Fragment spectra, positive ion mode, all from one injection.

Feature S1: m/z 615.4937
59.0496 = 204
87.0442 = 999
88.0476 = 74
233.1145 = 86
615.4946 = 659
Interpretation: Fragments with one fitting formula: 87.0442 C4H7O2+, 59.0496 C3H7O+. Ranked ion formulas (unconfirmed): C34H67N2O7+ (score 0.43, explains 84%). Retention time: 6.7 min.

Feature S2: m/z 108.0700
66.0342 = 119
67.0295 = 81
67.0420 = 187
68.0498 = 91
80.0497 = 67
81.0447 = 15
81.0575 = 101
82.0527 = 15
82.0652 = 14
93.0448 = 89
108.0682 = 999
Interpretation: Fragments with one fitting formula: 93.0448 C5H5N2+, 81.0447 C4H5N2+, 80.0497 C5H6N+, 68.0498 C4H6N+, 67.0295 C3H3N2+, 66.0342 C4H4N+. Retention time: 6.7 min.

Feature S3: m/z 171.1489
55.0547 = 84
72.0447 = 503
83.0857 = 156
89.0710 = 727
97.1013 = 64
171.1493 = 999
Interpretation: Ion C9H19N2O+, likely [M+H]+ of C9H18N2O; structure open. Retention time: 6.7 min.
Candidates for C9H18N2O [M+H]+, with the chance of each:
  0.28 3-Cyclohexyl-1,1-dimethylurea, CN(C)C(=O)NC1CCCCC1
  0.72 something else
Peak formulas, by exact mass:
  55.0547 = C4H7+ loss of C5H12N2O
  72.0447 = C3H6NO+ loss of C6H13N
  83.0857 = C6H11+ loss of C3H8N2O
  89.0710 = C3H9N2O+ loss of C6H10
  97.1013 = C7H13+ loss of C2H6N2O
  171.1493 = C9H19N2O+ (precursor)

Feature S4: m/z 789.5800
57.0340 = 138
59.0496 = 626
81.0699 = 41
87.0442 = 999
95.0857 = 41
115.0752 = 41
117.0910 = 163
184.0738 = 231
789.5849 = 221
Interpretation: Fragments with one fitting formula: 87.0442 C4H7O2+, 59.0496 C3H7O+, 57.0340 C3H5O+. Retention time: 6.7 min.

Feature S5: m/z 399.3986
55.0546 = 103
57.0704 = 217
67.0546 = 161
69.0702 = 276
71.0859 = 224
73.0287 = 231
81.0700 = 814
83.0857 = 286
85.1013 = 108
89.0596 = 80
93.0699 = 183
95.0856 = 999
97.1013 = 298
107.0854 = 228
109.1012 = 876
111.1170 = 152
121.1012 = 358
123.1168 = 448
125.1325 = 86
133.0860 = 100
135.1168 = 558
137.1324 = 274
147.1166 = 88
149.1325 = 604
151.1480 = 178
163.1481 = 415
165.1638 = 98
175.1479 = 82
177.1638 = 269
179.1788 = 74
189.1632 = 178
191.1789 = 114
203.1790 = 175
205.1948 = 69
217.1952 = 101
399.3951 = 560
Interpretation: Ranked ion formulas (unconfirmed): C29H51+ (score 0.83, explains 96%). If C29H51+: peaks explained: 217.1952 C16H25+, 205.1948 C15H25+, 203.1790 C15H23+, 191.1789 C14H23+, 189.1632 C14H21+, 179.1788 C13H23+, 177.1638 C13H21+, 175.1479 C13H19+, 165.1638 C12H21+, 163.1481 C12H19+, 151.1480 C11H19+, 149.1325 C11H17+, 147.1166 C11H15+, 137.1324 C10H17+, 135.1168 C10H15+, 125.1325 C9H17+, 123.1168 C9H15+, 121.1012 C9H13+, 111.1170 C8H15+, 109.1012 C8H13+, 107.0854 C8H11+, 97.1013 C7H13+, 95.0856 C7H11+, 93.0699 C7H9+, 85.1013 C6H13+, 83.0857 C6H11+, 81.0700 C6H9+, 71.0859 C5H11+, 69.0702 C5H9+, 67.0546 C5H7+, 57.0704 C4H9+, 55.0546 C4H7+. Retention time: 6.7 min.

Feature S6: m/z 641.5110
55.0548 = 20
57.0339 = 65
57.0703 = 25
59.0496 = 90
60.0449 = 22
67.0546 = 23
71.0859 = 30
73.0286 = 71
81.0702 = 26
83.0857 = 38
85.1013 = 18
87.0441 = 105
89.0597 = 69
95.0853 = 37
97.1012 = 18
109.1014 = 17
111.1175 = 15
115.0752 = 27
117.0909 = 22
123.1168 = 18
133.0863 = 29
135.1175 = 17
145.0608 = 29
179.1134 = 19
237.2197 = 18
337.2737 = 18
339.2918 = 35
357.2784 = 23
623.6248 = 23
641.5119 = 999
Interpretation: Ion C36H69N2O7+, likely [M+H]+ of C36H68N2O7; structure open. This scan alone may not settle the call. Retention time: 6.7 min.
Peak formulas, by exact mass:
  55.0548 = C4H7+
  57.0339 = C3H5O+
  57.0703 = C4H9+
  59.0496 = C3H7O+
  60.0449 = C2H6NO+
  67.0546 = C5H7+
  71.0859 = C5H11+
  73.0286 = C3H5O2+
  81.0702 = C6H9+
  83.0857 = C6H11+
  85.1013 = C6H13+
  87.0441 = C4H7O2+
  95.0853 = C7H11+
  97.1012 = C7H13+
  109.1014 = C8H13+
  111.1175 = C8H15+
  115.0752 = C6H11O2+
  117.0909 = C6H13O2+
  123.1168 = C9H15+
  135.1175 = C10H15+
  145.0608 = C5H9N2O3+
  337.2737 = C21H37O3+
  339.2918 = C24H37N+•
  641.5119 = C36H69N2O7+ (precursor)

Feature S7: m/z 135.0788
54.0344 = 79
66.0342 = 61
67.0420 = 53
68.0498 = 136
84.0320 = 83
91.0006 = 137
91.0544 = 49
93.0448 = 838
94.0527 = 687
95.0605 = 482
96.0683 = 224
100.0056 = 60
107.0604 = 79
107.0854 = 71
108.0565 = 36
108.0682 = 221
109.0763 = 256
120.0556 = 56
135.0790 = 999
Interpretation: Neutral losses: HCN to 108.0682. Fragments with one fitting formula: 107.0854 C8H11+, 107.0604 C6H7N2+, 95.0605 C5H7N2+, 93.0448 C5H5N2+, 91.0544 C7H7+, 68.0498 C4H6N+, 66.0342 C4H4N+. Retention time: 6.8 min.

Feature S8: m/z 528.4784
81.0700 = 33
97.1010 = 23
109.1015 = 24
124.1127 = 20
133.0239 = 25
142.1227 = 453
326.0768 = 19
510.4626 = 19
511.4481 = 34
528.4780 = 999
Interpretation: Ranked ion formulas (unconfirmed): C35H62NO2+ (score 0.65, explains 67%). If C35H62NO2+: fragment formulas: 142.1227 C8H16NO+, 124.1127 C8H14N+, 109.1015 C8H13+, 97.1010 C7H13+, 81.0700 C6H9+. Retention time: 6.8 min.

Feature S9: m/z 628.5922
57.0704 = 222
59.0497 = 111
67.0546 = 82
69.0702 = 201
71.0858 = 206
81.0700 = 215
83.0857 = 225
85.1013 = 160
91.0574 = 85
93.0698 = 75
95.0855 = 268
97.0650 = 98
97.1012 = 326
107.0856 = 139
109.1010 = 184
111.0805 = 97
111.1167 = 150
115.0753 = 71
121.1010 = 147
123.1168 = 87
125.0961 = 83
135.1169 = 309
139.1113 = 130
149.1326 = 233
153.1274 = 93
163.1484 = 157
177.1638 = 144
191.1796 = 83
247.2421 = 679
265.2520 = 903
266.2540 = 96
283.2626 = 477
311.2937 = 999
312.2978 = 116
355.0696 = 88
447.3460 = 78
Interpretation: Fragments with one fitting formula: 163.1484 C12H19+, 149.1326 C11H17+, 135.1169 C10H15+, 123.1168 C9H15+, 121.1010 C9H13+, 111.1167 C8H15+, 109.1010 C8H13+, 107.0856 C8H11+, 97.1012 C7H13+, 97.0650 C6H9O+, 95.0855 C7H11+, 93.0698 C7H9+, 85.1013 C6H13+, 83.0857 C6H11+, 81.0700 C6H9+, 71.0858 C5H11+, 69.0702 C5H9+, 67.0546 C5H7+, 59.0497 C3H7O+, 57.0704 C4H9+. Retention time: 6.9 min.

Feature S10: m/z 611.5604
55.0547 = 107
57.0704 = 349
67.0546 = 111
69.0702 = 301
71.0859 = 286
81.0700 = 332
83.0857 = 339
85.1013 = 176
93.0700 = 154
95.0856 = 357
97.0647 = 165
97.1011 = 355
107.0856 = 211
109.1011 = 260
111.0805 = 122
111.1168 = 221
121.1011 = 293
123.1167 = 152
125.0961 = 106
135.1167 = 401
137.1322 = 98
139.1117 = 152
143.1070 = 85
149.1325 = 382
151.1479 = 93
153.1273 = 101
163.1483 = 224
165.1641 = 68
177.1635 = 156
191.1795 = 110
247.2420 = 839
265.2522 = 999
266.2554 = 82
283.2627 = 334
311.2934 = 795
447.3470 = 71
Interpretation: Ranked ion formulas (unconfirmed): C38H75O5+ (score 0.87, explains 100%). The first would be C38H74O5 as [M+H]+. If C38H75O5+: fragments: 311.2934 C20H39O2+, 283.2627 C18H35O2+, 265.2522 C18H33O+, 247.2420 C18H31+, 191.1795 C14H23+, 177.1635 C13H21+, 165.1641 C12H21+, 163.1483 C12H19+, 153.1273 C10H17O+, 151.1479 C11H19+, 149.1325 C11H17+, 143.1070 C8H15O2+, 139.1117 C9H15O+, 137.1322 C10H17+, 135.1167 C10H15+, 125.0961 C8H13O+, 123.1167 C9H15+, 121.1011 C9H13+, 111.1168 C8H15+, 111.0805 C7H11O+, 109.1011 C8H13+, 107.0856 C8H11+, 97.1011 C7H13+, 97.0647 C6H9O+, 95.0856 C7H11+, 93.0700 C7H9+, 85.1013 C6H13+, 83.0857 C6H11+, 81.0700 C6H9+, 71.0859 C5H11+, 69.0702 C5H9+, 67.0546 C5H7+, 57.0704 C4H9+, 55.0547 C4H7+. Retention time: 6.9 min.

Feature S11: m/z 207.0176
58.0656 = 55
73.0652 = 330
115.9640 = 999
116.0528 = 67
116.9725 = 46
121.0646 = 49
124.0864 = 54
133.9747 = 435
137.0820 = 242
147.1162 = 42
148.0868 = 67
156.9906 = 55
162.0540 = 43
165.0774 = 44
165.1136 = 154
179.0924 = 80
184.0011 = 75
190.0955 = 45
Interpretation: Likely inorganic or metal-containing ion. This scan alone may not settle the call. Retention time: 6.9 min.

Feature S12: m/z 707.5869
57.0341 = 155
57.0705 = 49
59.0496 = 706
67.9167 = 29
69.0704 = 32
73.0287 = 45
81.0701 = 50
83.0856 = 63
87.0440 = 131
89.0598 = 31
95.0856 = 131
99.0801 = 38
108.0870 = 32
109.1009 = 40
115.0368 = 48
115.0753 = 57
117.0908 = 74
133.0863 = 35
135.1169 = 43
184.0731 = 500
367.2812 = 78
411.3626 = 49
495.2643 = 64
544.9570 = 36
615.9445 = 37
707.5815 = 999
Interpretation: Fragments with one fitting formula: 135.1169 C10H15+, 109.1009 C8H13+, 95.0856 C7H11+, 87.0440 C4H7O2+, 83.0856 C6H11+, 81.0701 C6H9+, 73.0287 C3H5O2+, 59.0496 C3H7O+, 57.0705 C4H9+, 57.0341 C3H5O+. Retention time: 6.9 min.

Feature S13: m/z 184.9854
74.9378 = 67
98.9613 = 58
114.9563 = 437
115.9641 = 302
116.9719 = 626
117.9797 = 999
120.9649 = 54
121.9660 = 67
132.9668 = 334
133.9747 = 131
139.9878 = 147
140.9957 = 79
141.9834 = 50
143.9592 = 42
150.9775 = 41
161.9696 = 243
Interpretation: Likely inorganic or metal-containing ion. Retention time: 6.9 min.

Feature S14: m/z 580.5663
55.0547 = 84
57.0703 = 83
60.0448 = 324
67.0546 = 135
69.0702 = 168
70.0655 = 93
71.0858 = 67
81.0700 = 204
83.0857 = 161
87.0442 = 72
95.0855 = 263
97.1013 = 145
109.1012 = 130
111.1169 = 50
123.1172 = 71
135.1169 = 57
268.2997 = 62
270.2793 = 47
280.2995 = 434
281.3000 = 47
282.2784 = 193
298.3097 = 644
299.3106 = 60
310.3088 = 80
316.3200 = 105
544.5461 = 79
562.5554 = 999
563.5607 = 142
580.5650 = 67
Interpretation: A weak lead: Cer 37:1;O2, C37H73NO3, [M+H]+. Retention time: 6.9 min.
Peak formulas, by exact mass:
  55.0547 = C4H7+
  57.0703 = C4H9+
  60.0448 = C2H6NO+
  67.0546 = C5H7+
  69.0702 = C5H9+
  70.0655 = C4H8N+
  71.0858 = C5H11+
  81.0700 = C6H9+
  83.0857 = C6H11+
  87.0442 = C4H7O2+
  95.0855 = C7H11+
  97.1013 = C7H13+
  109.1012 = C8H13+
  111.1169 = C8H15+
  123.1172 = C9H15+
  135.1169 = C10H15+
  268.2997 = C18H38N+
  270.2793 = C17H36NO+
  280.2995 = C19H38N+
  282.2784 = C18H36NO+
  298.3097 = C19H40NO+
  310.3088 = C20H40NO+
  316.3200 = C19H42NO2+
  544.5461 = C37H70NO+ loss of 2 H2O
  562.5554 = C37H72NO2+ loss of H2O
  580.5650 = C37H74NO3+ (precursor)

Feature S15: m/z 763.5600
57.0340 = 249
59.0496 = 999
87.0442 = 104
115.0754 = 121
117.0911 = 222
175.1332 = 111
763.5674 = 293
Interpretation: Fragments with one fitting formula: 87.0442 C4H7O2+, 59.0496 C3H7O+, 57.0340 C3H5O+. Retention time: 6.9 min.

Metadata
Instrument: Q Exactive
Method: C18 positive ESI, Q Exactive
Run type: blank
Data set: Amerindians UrbanizationGradient
